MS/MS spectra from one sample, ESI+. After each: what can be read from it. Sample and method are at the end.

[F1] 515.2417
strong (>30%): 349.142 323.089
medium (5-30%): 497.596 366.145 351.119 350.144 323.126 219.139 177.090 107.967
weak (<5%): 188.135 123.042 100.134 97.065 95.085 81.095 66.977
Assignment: Ion formula probably C30H36NaO6+. Another ion of the same compound would help confirm this. Estimated probability 0.80. tR 7.4 min.
Fragment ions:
95.085 = C7H11+
97.065 = C6H9O+
219.139 = C14H19O2+
323.089 = C17H16NaO5+
323.126 = C18H20NaO4+
349.142 = C20H22NaO4+
366.145 = C20H23NaO5+•

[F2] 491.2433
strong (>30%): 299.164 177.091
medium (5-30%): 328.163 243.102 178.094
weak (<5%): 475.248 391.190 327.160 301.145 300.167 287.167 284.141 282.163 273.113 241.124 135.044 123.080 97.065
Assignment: Ion formula probably C30H35O6+. Estimated probability 0.78. tR 7.4 min.
Fragment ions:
177.091 = C11H13O2+
243.102 = C15H15O3+
273.113 = C16H17O4+
299.164 = C19H23O3+

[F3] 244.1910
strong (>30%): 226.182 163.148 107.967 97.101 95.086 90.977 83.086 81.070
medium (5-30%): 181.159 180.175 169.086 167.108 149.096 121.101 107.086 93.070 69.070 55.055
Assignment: Likely formula C13H25NO3 ([M+H]+, ion C13H26NO3+). Estimated probability 0.93. tR 7.5 min.
Structure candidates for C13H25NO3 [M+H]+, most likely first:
12% 13-amino-13-oxotridecanoic acid, NC(=O)CCCCCCCCCCCC(=O)O (in silico)
88% none of these
Fragment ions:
55.055 = C4H7+
69.070 = C5H9+
81.070 = C6H9+
83.086 = C6H11+
93.070 = C7H9+
95.086 = C7H11+
97.101 = C7H13+
107.086 = C8H11+
121.101 = C9H13+
149.096 = C10H13O+
163.148 = C12H19+
167.108 = C10H15O2+
180.175 = C12H22N+
181.159 = C12H21O+
226.182 = C13H24NO2+

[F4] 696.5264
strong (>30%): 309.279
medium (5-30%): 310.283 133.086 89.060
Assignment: Tentatively CCCCCCCCC=CCCCCCCCC(=O)OCCOCCOCCOCCOCCOCCOCCOCCOCCO or a related isomer (C36H70O11, [M+NH4]+). Likely class: Fatty Acyls. Estimated probability 0.65. tR 7.5 min.
Structure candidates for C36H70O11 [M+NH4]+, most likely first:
65% CCCCCCCCC=CCCCCCCCC(=O)OCCOCCOCCOCCOCCOCCOCCOCCOCCO
35% none of these
Fragment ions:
89.060 = C4H9O2+
133.086 = C6H13O3+
309.279 = C20H37O2+

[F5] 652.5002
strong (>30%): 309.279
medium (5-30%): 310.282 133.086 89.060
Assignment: Tentatively CCCCCCCCC=CCCCCCCCC(=O)OCCOCCOCCOCCOCCOCCOCCOCCO or a related isomer (C34H66O10, [M+NH4]+). Likely class: Fatty Acyls. Estimated probability 0.59. tR 7.5 min.
Structure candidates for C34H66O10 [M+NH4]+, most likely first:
59% CCCCCCCCC=CCCCCCCCC(=O)OCCOCCOCCOCCOCCOCCOCCOCCO
41% none of these
Fragment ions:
309.279 = C20H37O2+

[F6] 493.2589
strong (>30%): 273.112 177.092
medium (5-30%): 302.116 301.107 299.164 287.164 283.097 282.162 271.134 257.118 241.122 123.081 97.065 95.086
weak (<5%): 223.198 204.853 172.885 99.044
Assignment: Ion formula probably C30H37O6+. A better scan would help confirm this. Estimated probability 0.77. tR 7.5 min.
Fragment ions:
95.086 = C7H11+
97.065 = C6H9O+
99.044 = C5H7O2+
177.092 = C11H13O2+
241.122 = C16H17O2+
257.118 = C16H17O3+
271.134 = C17H19O3+
273.112 = C16H17O4+
283.097 = C17H15O4+
287.164 = C18H23O3+
299.164 = C19H23O3+
301.107 = C17H17O5+
302.116 = C17H18O5+•

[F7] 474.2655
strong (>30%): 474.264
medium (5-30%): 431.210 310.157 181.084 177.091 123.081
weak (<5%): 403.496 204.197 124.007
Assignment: Formula candidates: C30H36NO4+ (score 0.10, explains 70%). tR 7.5 min.

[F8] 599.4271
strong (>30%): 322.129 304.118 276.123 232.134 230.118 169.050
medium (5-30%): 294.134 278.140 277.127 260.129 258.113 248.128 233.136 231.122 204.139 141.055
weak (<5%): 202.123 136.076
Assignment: Formula candidates: C32H59N2O8+ (score 0.52, explains 88%). Assuming C32H59N2O8+: fragments: 322.129 C16H20NO6+, 304.118 C16H18NO5+, 294.134 C15H20NO5+, 278.140 C15H20NO4+, 276.123 C15H18NO4+, 260.129 C15H18NO3+, 258.113 C15H16NO3+, 248.128 C14H18NO3+, 232.134 C14H18NO2+, 230.118 C14H16NO2+, 204.139 C13H18NO+, 202.123 C13H16NO+, 169.050 C8H9O4+, 141.055 C7H9O3+, 136.076 C8H10NO+. tR 7.6 min.

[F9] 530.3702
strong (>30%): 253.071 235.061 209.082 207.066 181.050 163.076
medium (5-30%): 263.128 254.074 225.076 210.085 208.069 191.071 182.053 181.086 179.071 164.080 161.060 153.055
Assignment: Likely formula C28H48O8 ([M+NH4]+, ion C28H52NO8+). A better scan would help confirm this. Estimated probability 0.82. tR 7.7 min.
Fragment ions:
153.055 = C8H9O3+
161.060 = C10H9O2+
163.076 = C10H11O2+
179.071 = C10H11O3+
181.050 = C9H9O4+
181.086 = C10H13O3+
191.071 = C11H11O3+
207.066 = C11H11O4+
209.082 = C11H13O4+
225.076 = C11H13O5+
235.061 = C12H11O5+
253.071 = C12H13O6+
263.128 = C15H19O4+

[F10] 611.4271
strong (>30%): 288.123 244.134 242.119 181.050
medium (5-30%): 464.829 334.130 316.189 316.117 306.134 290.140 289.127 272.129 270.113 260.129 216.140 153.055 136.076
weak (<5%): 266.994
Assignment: Low-mass fragments fit 153.055 C8H9O3+, 136.076 C8H10NO+. tR 7.7 min.

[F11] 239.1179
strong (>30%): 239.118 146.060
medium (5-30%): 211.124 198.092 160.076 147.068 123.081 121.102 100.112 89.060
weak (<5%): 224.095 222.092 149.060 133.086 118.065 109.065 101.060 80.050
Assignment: Ion formula probably C15H15N2O+. The call may need more than this one scan. Estimated probability 0.84. tR 7.7 min.
Fragment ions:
80.050 = C5H6N+
109.065 = C7H9O+
118.065 = C8H8N+
146.060 = C9H8NO+
147.068 = C9H9NO+•
160.076 = C10H10NO+
198.092 = C13H12NO+
211.124 = C14H15N2+
222.092 = C15H12NO+
224.095 = C14H12N2O+•
239.118 = C15H15N2O+ precursor

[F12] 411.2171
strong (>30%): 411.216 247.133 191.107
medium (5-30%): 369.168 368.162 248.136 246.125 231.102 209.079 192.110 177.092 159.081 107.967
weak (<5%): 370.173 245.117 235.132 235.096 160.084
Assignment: Formula candidates: C25H31O5+ (score 0.83, explains 65%). Assuming C25H31O5+: fragments: 247.133 C15H19O3+, 245.117 C15H17O3+, 235.096 C13H15O4+, 231.102 C14H15O3+, 191.107 C12H15O2+, 177.092 C11H13O2+, 159.081 C11H11O+. tR 7.8 min.

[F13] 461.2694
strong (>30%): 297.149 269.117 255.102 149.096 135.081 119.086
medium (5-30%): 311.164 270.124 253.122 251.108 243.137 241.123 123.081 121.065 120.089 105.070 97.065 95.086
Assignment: Low-mass fragments fit 149.096 C10H13O+, 135.081 C9H11O+, 121.065 C8H9O+, 119.086 C9H11+, 105.070 C8H9+, 97.065 C6H9O+, 95.086 C7H11+. tR 7.8 min.

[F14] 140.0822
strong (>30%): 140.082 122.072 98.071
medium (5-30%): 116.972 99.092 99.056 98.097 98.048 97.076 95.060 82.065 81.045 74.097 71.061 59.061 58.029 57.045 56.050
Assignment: Likely formula C6H9N3O ([M+H]+, ion C6H10N3O+). Estimated probability 0.83. tR 7.9 min.
Fragment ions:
56.050 = C3H6N+
57.045 = C2H5N2+
58.029 = C2H4NO+
59.061 = C2H7N2+
71.061 = C3H7N2+
81.045 = C4H5N2+
82.065 = C5H8N+
95.060 = C5H7N2+
97.076 = C5H9N2+
98.071 = C4H8N3+
99.056 = C4H7N2O+
122.072 = C6H8N3+
140.082 = C6H10N3O+ precursor

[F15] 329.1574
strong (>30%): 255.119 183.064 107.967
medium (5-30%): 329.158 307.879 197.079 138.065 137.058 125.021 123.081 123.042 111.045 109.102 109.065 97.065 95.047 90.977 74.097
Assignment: Low-mass fragments fit 111.045 C6H7O2+, 109.102 C8H13+, 109.065 C7H9O+, 97.065 C6H9O+, 74.097 C4H12N+. tR 7.9 min.

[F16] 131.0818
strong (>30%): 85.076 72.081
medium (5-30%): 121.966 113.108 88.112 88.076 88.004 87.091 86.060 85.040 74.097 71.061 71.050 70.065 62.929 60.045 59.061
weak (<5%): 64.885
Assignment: Likely formula C5H10N2O2 ([M+H]+, ion C5H11N2O2+). Likely class: Carboxylic acids and derivatives. Estimated probability 0.82. tR 8.0 min.
Structure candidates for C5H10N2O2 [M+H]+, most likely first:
20% O=C(O)C1CCCNN1
6% 1-amino-l-proline, NN1CCCC1C(=O)O
5% piperazine-2-carboxylic acid, O=C(O)C1CNCCN1
69% none of these
Fragment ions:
59.061 = C2H7N2+
60.045 = C2H6NO+
70.065 = C4H8N+
71.050 = C4H7O+
71.061 = C3H7N2+
72.081 = C4H10N+
85.040 = C3H5N2O+
85.076 = C4H9N2+
86.060 = C4H8NO+
87.091 = C4H11N2+
88.076 = C4H10NO+

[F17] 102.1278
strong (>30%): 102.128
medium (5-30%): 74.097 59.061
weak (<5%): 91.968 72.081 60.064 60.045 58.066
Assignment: Ion formula C6H16N+; adduct and structure open. Likely class: Organonitrogen compounds. Estimated probability 0.97. tR 8.0 min.
Fragment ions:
58.066 = C3H8N+
72.081 = C4H10N+
74.097 = C4H12N+
102.128 = C6H16N+ precursor

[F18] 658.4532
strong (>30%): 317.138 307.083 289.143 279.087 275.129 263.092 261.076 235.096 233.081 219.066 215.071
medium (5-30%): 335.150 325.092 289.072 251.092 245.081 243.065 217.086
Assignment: No annotation. tR 8.0 min.

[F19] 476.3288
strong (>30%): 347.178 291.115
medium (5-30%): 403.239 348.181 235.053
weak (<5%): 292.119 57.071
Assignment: [M+NH4]+ of C28H43O3P; best candidate, uncertain: bis(2,4-ditert-butylphenyl) hydrogen phosphite, CC(C)(C)c1ccc(OP(O)Oc2ccc(C(C)(C)C)cc2C(C)(C)C)c(C(C)(C)C)c1. Likely class: Benzene and substituted derivatives. Estimated probability 0.57. tR 8.1 min.
Structure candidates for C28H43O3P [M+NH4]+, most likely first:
57% bis(2,4-ditert-butylphenyl) hydrogen phosphite, CC(C)(C)c1ccc(OP(O)Oc2ccc(C(C)(C)C)cc2C(C)(C)C)c(C(C)(C)C)c1
43% none of these
Fragment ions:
235.053 = C12H12O3P+
291.115 = C16H20O3P+
347.178 = C20H28O3P+
403.239 = C24H36O3P+

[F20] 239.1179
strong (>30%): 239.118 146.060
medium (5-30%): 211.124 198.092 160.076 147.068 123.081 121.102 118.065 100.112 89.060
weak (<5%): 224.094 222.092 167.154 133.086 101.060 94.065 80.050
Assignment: Likely formula C15H14N2O ([M+H]+, ion C15H15N2O+). A better scan would help confirm this. Estimated probability 0.86. tR 8.1 min.
Structure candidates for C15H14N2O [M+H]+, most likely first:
9% 1-methyl-3-(pyridin-4-ylmethyl)-3H-indol-2-one, CN1C(=O)C(Cc2ccncc2)c2ccccc21
3% 1-methyl-3-(pyridin-3-ylmethyl)-3H-indol-2-one, CN1C(=O)C(Cc2cccnc2)c2ccccc21
88% none of these
Fragment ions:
80.050 = C5H6N+
94.065 = C6H8N+
118.065 = C8H8N+
146.060 = C9H8NO+
147.068 = C9H9NO+•
160.076 = C10H10NO+
198.092 = C13H12NO+
211.124 = C14H15N2+
222.092 = C15H12NO+
224.094 = C14H12N2O+•
239.118 = C15H15N2O+ precursor

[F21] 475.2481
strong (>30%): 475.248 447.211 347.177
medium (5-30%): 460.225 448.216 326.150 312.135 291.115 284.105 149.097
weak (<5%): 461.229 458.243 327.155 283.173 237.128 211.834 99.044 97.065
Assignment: Low-mass fragments fit 149.097 C10H13O+, 99.044 C5H7O2+, 97.065 C6H9O+. tR 8.1 min.

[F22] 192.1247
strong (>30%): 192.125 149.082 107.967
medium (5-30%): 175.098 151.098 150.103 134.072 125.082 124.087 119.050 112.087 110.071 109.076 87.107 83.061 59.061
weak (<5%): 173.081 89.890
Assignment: Ion formula C9H14N5+; adduct and structure open. Estimated probability 0.98. tR 8.3 min.
Fragment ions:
59.061 = C2H7N2+
83.061 = C4H7N2+
109.076 = C6H9N2+
110.071 = C5H8N3+
112.087 = C5H10N3+
124.087 = C6H10N3+
125.082 = C5H9N4+
134.072 = C7H8N3+
149.082 = C7H9N4+
150.103 = C8H12N3+
151.098 = C7H11N4+
175.098 = C9H11N4+
192.125 = C9H14N5+ precursor

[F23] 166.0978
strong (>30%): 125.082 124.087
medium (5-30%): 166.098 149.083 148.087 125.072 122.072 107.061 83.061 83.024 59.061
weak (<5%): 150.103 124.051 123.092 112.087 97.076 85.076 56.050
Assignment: Likely formula C8H11N3O ([M+H]+, ion C8H12N3O+). Estimated probability 0.88. tR 8.3 min.
Structure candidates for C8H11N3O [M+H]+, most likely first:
9% N-(2,5-dimethylpyrimidin-4-yl)acetamide, CC(=O)Nc1nc(C)ncc1C (in silico)
4% CC(=O)Nc1cnc(C)nc1C (in silico)
4% CC(=O)Nc1nc(C)cnc1C (in silico)
83% none of these
Fragment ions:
59.061 = C2H7N2+
83.024 = C3H3N2O+
83.061 = C4H7N2+
107.061 = C6H7N2+
122.072 = C6H8N3+
124.087 = C6H10N3+
125.072 = C6H9N2O+
148.087 = C8H10N3+
166.098 = C8H12N3O+ precursor

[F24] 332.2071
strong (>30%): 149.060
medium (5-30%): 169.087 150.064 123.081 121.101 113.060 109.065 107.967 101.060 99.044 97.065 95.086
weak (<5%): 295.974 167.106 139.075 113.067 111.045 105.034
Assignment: Likely formula C16H26O6 ([M+NH4]+, ion C16H30NO6+). A better scan would help confirm this. Estimated probability 0.82. tR 8.4 min.
Fragment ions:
95.086 = C7H11+
97.065 = C6H9O+
99.044 = C5H7O2+
101.060 = C5H9O2+
105.034 = C7H5O+
109.065 = C7H9O+
111.045 = C6H7O2+
113.060 = C6H9O2+
121.101 = C9H13+
149.060 = C9H9O2+
167.106 = C10H15O2+
169.087 = C9H13O3+

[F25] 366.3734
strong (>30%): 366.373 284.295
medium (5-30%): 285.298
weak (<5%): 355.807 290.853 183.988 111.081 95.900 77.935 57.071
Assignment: [M+H]+ of C24H47NO; probably N-cyclohexyloctadecanamide, CCCCCCCCCCCCCCCCCC(=O)NC1CCCCC1 or a near isomer. Estimated probability 0.76. tR 8.4 min.
Structure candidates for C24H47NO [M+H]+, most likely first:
76% N-cyclohexyloctadecanamide, CCCCCCCCCCCCCCCCCC(=O)NC1CCCCC1
24% none of these
Fragment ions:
284.295 = C18H38NO+
366.373 = C24H48NO+ precursor

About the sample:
Sample origin: Homo sapiens
MS platform: Q Exactive
Method: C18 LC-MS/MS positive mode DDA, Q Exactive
Treatment: peroxymonosulfate bleaching
Material: tooth crown (enamel and dentin)
Study: phase 3 300 human teeth samples
MassIVE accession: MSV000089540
